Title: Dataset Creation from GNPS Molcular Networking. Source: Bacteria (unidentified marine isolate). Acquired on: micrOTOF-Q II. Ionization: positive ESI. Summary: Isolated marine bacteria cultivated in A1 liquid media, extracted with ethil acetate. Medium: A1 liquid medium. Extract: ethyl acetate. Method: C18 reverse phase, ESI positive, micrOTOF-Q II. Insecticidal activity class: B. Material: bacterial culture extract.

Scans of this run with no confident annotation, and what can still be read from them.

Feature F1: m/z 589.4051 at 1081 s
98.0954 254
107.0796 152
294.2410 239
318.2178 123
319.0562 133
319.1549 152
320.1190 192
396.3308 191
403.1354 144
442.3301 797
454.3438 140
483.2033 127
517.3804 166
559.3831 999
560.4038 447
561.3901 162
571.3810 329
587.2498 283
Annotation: Small ions: 107.0796 C3H11N2O2+, 98.0954 C6H12N+.

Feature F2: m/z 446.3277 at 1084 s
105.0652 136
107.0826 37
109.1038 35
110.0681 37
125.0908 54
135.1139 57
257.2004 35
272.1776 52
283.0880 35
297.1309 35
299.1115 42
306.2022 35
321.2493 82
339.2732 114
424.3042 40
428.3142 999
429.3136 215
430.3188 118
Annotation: Ion formula probably C27H44NO4+.
Peak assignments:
m/z 428.3142 C27H42NO3+ (loss of H2O)

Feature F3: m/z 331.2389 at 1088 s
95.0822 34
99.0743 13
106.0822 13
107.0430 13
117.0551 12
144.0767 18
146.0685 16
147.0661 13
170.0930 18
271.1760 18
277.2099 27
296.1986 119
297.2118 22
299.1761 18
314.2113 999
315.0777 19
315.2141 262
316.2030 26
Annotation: Ion formula probably C20H31N2O2+.
Peak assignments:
m/z 296.1986 C20H26NO+ (loss of H2O + NH3)
m/z 314.2113 C20H28NO2+ (loss of NH3)
